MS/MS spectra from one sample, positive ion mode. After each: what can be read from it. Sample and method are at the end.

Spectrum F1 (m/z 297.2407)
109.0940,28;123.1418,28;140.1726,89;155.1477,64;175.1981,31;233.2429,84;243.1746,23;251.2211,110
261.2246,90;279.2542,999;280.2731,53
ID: Tentative composition C18H33O3+. This scan alone may not settle the call. Some main peaks are unassigned, so the spectrum may be mixed. Elutes at 10.0 min.

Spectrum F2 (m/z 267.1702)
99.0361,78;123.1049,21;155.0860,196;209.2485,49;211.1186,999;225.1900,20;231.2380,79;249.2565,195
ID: The ion is C12H28O4P+. This scan alone may not settle the call. Some main peaks are unassigned, so the spectrum may be mixed. Elutes at 10.0 min.

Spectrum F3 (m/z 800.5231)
103.1038,43;133.0851,377;134.0884,65;155.0699,51 C8H11O3+;177.0035,47;208.1504,46;227.1997,999 C14H27O2+;228.2029,75
230.2365,56;247.2500,49;255.2304,423 C16H31O2+;256.2336,151;307.2627,119 C20H35O2+;328.8442,50;345.7434,49;405.4048,50
454.8077,45;529.1161,51
ID: Likely formula C21H33N3O4 ([2M+NH4]+, ion C42H70N7O8+). Another ion of the same compound would help confirm this. Confidence 0.75. Elutes at 10.1 min.

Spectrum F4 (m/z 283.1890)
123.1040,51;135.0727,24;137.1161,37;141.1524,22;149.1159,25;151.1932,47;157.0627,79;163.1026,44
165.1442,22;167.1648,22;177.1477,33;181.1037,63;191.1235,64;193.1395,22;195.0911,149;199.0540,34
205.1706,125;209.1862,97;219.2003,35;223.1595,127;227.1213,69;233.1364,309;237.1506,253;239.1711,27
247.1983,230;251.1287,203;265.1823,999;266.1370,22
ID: Tentative composition C16H27O4+. This scan alone may not settle the call. Elutes at 10.1 min.

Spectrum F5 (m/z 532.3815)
121.0642,333 C8H9O+;131.0695,36;133.0853,999;147.0798,134 C10H11O+;149.0952,34;163.1111,29;165.0903,518 C10H13O2+;167.1061,36
177.1113,305;191.1058,56 C12H15O2+;209.1163,261 C12H17O3+;211.1322,30;221.1373,50;233.1889,445 C16H25O+ (piece *CCOc1ccc(C(C)(C)CC(C)(C)C)cc1);235.1318,22;259.2042,50 C18H27O+
271.1520,27;277.2150,894 C18H29O2+ (piece *CCOCCOc1ccc(C(C)(C)CC(C)(C)C)cc1);315.1787,74 C16H27O6+;321.2411,121;359.2050,65 C18H31O7+;403.2308,332 C20H35O8+ (piece *c1ccc(OCCOCCOCCOCCOCCOCCOCCO)cc1);515.3556,121 C28H51O8+ (loss of NH3)
ID: [M+NH4]+ of C28H50O8, probably CC(C)(C)CC(C)(C)c1ccc(OCCOCCOCCOCCOCCOCCOCCO)cc1. Class: Benzene and substituted derivatives. Confidence 0.74. Elutes at 10.3 min.
Possible structures for C28H50O8 [M+NH4]+ (probability): CC(C)(C)CC(C)(C)c1ccc(OCCOCCOCCOCCOCCOCCOCCO)cc1: 0.74; other: 0.26

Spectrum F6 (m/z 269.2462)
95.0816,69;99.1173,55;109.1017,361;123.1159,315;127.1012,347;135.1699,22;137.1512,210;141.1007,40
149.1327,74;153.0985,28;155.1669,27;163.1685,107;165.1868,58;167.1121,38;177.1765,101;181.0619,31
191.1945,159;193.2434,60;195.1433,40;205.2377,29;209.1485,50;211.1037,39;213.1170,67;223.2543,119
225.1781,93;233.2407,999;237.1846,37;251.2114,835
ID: The ion is C17H33O2+. This scan alone may not settle the call. Some main peaks are unassigned, so the spectrum may be mixed. Elutes at 10.5 min.

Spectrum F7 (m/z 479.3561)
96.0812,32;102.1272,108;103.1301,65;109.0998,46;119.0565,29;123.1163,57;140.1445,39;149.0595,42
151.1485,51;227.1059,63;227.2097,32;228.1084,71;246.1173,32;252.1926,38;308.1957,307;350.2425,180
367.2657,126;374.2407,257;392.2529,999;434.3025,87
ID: Fragments with one fitting formula: 123.1163 C9H15+, 102.1272 C6H16N+. Elutes at 10.6 min.

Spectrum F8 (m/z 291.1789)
109.1003,220 C8H13+;117.0540,306 C5H9O3+;123.1162,234 C9H15+;127.1113,119 C8H15O+;135.0795,92 C9H11O+;137.0953,66 C9H13O+;139.0711,81;141.1265,81 C9H17O+
149.0591,432 C9H9O2+;151.1478,81 C11H19+;165.0906,130;169.1215,242 C10H17O2+;175.0854,97;189.0901,84 C12H13O2+;189.1311,77;190.1098,212
191.1053,108 C12H15O2+;203.1051,173 C13H15O2+ (loss of CH12O4);206.1280,74;207.1003,74 C12H15O3+ (loss of C2H12O3);207.1359,999 C13H19O2+ (loss of CH8O4);215.1424,90;221.1504,537;234.1231,263
235.1326,98;245.1892,152;249.1835,144;273.1837,515
ID: Tentative composition C14H27O6+. The call may need more than this one scan. Confidence 0.54. Elutes at 10.7 min.

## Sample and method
Sample origin: Homo sapiens
Mass spectrometer: LTQ Orbitrap Velos
Study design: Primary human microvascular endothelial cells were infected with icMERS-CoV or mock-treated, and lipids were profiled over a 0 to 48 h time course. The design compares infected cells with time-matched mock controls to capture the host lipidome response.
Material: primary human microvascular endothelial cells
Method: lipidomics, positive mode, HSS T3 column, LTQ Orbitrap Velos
Treatment: icMERS-CoV infection
Time: 36 h
Extract: MPLEx chloroform phase (lipids)
Project: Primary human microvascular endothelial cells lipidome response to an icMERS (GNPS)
